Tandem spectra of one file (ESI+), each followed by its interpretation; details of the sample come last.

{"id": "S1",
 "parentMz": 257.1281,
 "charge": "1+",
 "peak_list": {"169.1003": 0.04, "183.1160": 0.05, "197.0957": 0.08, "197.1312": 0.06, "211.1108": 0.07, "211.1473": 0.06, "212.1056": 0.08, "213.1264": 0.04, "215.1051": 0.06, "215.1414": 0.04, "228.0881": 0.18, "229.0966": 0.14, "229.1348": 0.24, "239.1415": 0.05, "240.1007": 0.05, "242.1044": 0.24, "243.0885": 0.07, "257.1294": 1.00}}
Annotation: Composition C15H17N2O2+; not identified further. tR 386 s.
Peak assignments: 257.1294 = C15H17N2O2+ (precursor); 242.1044 = C14H14N2O2+•; 240.1007 = C15H14NO2+ (loss of NH3); 229.0966 = C13H13N2O2+ (loss of C2H4); 228.0881 = C13H12N2O2+•; 215.1051 = C14H15O2+ (loss of CH2N2); 212.1056 = C14H14NO+ (loss of CH3NO); 197.0957 = C14H13O+ (loss of CH4N2O); 183.1160 = C14H15+ (loss of CH2N2O2); 169.1003 = C13H13+ (loss of C2H4N2O2)

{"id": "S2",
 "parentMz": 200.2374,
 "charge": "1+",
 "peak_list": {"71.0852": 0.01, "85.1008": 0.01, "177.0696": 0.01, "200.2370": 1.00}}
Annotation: Composition C13H30N+; not identified further. Likely class: Organonitrogen compounds. tR 457 s.
Peak assignments: 200.2370 = C13H30N+ (precursor); 85.1008 = C6H13+; 71.0852 = C5H11+

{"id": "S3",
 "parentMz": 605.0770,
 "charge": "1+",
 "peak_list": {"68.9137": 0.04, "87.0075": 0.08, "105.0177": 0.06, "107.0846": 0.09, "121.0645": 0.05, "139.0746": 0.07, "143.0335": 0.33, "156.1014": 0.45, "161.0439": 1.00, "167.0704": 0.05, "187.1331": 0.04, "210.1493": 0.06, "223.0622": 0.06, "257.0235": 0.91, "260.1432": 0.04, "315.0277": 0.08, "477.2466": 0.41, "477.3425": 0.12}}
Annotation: Fragments with one fitting formula: 161.0439 C6H9O5+, 156.1014 C8H14NO2+, 143.0335 C6H7O4+, 139.0746 C8H11O2+, 121.0645 C8H9O+, 107.0846 C8H11+, 105.0177 C3H5O4+, 87.0075 C3H3O3+. tR 421 s.

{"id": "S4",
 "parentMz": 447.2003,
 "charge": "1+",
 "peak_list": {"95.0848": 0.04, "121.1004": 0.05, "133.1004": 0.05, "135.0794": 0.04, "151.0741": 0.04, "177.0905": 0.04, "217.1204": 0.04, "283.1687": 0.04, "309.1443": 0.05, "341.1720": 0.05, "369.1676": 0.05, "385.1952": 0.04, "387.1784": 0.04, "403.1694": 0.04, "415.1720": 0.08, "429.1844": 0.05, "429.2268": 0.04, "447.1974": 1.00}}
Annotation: Best ion formula, uncertain: C24H31O8+. A better scan would help confirm this. tR 432 s.
Ranked candidates for C24H30O8 [M+H]+: Methyl pseudolarate B, COC(=O)C(C)=CC=CC1(C)OC(=O)C23CC=C(C(=O)OC)CCC2(OC(C)=O)C1CC3 (0.11); not listed (0.89)
Peak assignments: 447.1974 = C24H31O8+ (precursor); 387.1784 = C22H27O6+ (loss of C2H4O2); 369.1676 = C22H25O5+ (loss of C2H6O3); 283.1687 = C19H23O2+; 217.1204 = C14H17O2+; 177.0905 = C11H13O2+; 151.0741 = C9H11O2+; 135.0794 = C9H11O+; 133.1004 = C10H13+; 121.1004 = C9H13+; 95.0848 = C7H11+

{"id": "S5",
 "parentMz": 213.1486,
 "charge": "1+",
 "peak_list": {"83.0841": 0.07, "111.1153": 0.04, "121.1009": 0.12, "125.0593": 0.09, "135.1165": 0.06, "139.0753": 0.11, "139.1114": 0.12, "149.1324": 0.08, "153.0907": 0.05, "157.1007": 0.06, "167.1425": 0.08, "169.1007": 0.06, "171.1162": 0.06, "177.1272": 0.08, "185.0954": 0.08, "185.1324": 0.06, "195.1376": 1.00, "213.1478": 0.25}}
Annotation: Likely formula C12H20O3 ([M+H]+, ion C12H21O3+). A better scan would help confirm this. tR 454 s.
Peak assignments: 213.1478 = C12H21O3+ (precursor); 195.1376 = C12H19O2+ (loss of H2O); 177.1272 = C12H17O+ (loss of 2 H2O); 167.1425 = C11H19O+ (loss of CH2O2); 153.0907 = C9H13O2+ (loss of C3H8O); 149.1324 = C11H17+ (loss of CH2O2 + H2O); 139.1114 = C9H15O+ (loss of C3H6O2); 139.0753 = C8H11O2+ (loss of C4H10O); 135.1165 = C10H15+ (loss of C2H6O3); 125.0593 = C7H9O2+ (loss of C5H12O); 121.1009 = C9H13+ (loss of C3H8O3)

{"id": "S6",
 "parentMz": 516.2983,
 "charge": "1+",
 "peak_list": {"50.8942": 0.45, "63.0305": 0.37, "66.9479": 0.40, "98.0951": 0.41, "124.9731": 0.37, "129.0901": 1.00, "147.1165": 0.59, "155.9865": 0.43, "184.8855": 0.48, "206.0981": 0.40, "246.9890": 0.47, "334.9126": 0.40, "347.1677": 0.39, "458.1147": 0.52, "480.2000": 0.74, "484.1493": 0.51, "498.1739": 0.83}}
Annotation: Best ion formula, uncertain: C26H46NO7S+. This ion alone may not settle the call. tR 374 s.

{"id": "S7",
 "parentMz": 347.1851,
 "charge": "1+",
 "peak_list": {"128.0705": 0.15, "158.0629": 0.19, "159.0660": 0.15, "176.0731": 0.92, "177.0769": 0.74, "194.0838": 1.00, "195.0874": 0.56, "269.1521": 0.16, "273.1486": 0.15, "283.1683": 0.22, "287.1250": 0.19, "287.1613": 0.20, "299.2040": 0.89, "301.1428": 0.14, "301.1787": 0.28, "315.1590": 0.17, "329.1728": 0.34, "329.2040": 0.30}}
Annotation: Mass differences fit H2O to 329.1728, CH2O2 to 301.1787, C2H6O to 301.1428, CH2O2 + H2O to 283.1683. Fragments with one fitting formula: 159.0660 C8H7N4+, 128.0705 C6H10NO2+. tR 427 s.

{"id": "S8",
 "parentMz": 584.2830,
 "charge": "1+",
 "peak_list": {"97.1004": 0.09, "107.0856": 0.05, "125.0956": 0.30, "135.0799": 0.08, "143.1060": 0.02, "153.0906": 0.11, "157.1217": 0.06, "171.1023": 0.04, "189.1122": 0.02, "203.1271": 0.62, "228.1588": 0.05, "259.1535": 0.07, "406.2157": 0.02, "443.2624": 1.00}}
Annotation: Mass differences fit C2H8NO4P to 443.2624. Fragments with one fitting formula: 157.1217 C9H17O2+, 153.0906 C9H13O2+, 135.0799 C9H11O+, 125.0956 C8H13O+, 97.1004 C7H13+. tR 428 s.

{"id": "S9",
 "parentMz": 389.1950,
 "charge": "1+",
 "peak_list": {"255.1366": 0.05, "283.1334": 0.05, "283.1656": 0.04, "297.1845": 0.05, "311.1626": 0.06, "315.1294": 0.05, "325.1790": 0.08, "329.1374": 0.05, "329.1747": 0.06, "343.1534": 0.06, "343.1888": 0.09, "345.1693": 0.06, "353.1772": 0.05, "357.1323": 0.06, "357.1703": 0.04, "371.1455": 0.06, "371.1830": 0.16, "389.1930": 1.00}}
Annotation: Likely formula C22H28O6 ([M+H]+, ion C22H29O6+). tR 397 s.
Peak assignments: 389.1930 = C22H29O6+ (precursor); 371.1830 = C22H27O5+ (loss of H2O); 343.1888 = C21H27O4+ (loss of CH2O2); 343.1534 = C20H23O5+ (loss of C2H6O); 329.1374 = C19H21O5+ (loss of C3H8O); 325.1790 = C21H25O3+ (loss of CH2O2 + H2O); 311.1626 = C20H23O3+ (loss of C2H6O3); 297.1845 = C20H25O2+ (loss of C2H4O4); 255.1366 = C17H19O2+

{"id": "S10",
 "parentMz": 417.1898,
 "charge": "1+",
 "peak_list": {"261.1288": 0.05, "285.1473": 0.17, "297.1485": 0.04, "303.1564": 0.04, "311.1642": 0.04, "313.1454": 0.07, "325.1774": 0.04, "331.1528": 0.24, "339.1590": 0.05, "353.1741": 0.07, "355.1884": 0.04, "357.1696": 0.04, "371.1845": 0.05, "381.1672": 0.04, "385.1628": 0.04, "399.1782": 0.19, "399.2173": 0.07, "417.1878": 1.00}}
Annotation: Mass differences fit H2O to 399.1782, CH4O to 385.1628, 2 H2O to 381.1672, C5H8O4 to 285.1473. tR 416 s.

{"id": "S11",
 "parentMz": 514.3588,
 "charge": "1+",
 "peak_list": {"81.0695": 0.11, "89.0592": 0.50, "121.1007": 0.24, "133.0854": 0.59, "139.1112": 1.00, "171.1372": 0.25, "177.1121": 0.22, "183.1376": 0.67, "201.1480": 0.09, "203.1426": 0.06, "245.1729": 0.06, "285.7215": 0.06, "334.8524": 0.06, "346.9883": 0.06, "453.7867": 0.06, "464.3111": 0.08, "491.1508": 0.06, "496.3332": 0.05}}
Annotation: Best ion formula, uncertain: C24H52NO10+. tR 449 s.
Peak assignments: 245.1729 = C13H25O4+; 203.1426 = C14H19O+; 201.1480 = C11H21O3+; 183.1376 = C11H19O2+; 177.1121 = C8H17O4+; 171.1372 = C10H19O2+; 139.1112 = C9H15O+; 133.0854 = C6H13O3+; 121.1007 = C9H13+; 89.0592 = C4H9O2+; 81.0695 = C6H9+

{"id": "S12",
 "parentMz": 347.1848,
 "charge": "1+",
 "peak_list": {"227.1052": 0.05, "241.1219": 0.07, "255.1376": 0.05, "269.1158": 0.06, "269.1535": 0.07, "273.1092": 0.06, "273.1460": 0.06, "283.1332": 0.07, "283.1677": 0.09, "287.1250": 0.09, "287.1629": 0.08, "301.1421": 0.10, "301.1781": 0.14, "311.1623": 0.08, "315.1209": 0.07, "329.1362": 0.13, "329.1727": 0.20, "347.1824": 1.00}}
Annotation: Likely formula C20H26O5 ([M+H]+, ion C20H27O5+). tR 372 s.
Peak assignments: 347.1824 = C20H27O5+ (precursor); 329.1727 = C20H25O4+ (loss of H2O); 311.1623 = C20H23O3+ (loss of 2 H2O); 301.1781 = C19H25O3+ (loss of CH2O2); 301.1421 = C18H21O4+ (loss of C2H6O); 287.1629 = C18H23O3+ (loss of C2H4O2); 283.1677 = C19H23O2+ (loss of CH2O2 + H2O); 269.1158 = C17H17O3+ (loss of C3H10O2); 255.1376 = C17H19O2+ (loss of C3H8O3); 241.1219 = C16H17O2+; 227.1052 = C15H15O2+

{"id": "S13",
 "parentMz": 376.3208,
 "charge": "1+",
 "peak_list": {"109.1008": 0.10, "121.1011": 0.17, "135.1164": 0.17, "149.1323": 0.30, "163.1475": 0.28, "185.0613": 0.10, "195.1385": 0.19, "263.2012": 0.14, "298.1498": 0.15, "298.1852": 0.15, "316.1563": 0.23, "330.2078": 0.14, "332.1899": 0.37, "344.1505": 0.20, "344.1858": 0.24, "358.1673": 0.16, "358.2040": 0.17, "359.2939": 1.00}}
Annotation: Composition C24H42NO2+; not identified further. tR 448 s.

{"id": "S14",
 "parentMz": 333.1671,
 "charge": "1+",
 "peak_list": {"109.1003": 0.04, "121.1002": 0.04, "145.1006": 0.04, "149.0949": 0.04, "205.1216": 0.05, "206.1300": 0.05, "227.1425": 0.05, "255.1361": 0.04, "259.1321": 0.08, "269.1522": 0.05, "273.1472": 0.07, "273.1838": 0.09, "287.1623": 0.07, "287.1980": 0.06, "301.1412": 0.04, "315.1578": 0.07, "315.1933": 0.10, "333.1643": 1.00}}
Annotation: Likely formula C17H26O5 ([M+Na]+, ion C17H26NaO5+). This ion alone may not settle the call. tR 486 s.
Peak assignments: 333.1643 = C17H26NaO5+ (precursor); 273.1472 = C17H21O3+ (loss of H5NaO2); 259.1321 = C16H19O3+ (loss of CH7NaO2); 255.1361 = C17H19O2+ (loss of H7NaO3); 227.1425 = C16H19O+; 206.1300 = C13H18O2+•; 205.1216 = C13H17O2+; 149.0949 = C10H13O+; 145.1006 = C11H13+; 121.1002 = C9H13+; 109.1003 = C8H13+

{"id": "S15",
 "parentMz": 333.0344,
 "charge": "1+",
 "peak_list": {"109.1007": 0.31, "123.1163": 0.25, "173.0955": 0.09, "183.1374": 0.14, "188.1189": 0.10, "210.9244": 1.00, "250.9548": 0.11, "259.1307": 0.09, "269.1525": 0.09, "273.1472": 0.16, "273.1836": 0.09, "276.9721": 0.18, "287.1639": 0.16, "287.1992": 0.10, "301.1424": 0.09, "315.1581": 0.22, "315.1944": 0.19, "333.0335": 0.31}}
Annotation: Fragments with one fitting formula: 123.1163 C9H15+, 109.1007 C8H13+. tR 435 s.

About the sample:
Source given for the study: environmental samples
Mass spectrometer: LTQ Orbitrap Elite
Latitude and longitude as deposited: 32.87 N, 117.26 W
Extract: PPL solid-phase extraction
Setting: pier ocean water
Material: seawater or river water
Method: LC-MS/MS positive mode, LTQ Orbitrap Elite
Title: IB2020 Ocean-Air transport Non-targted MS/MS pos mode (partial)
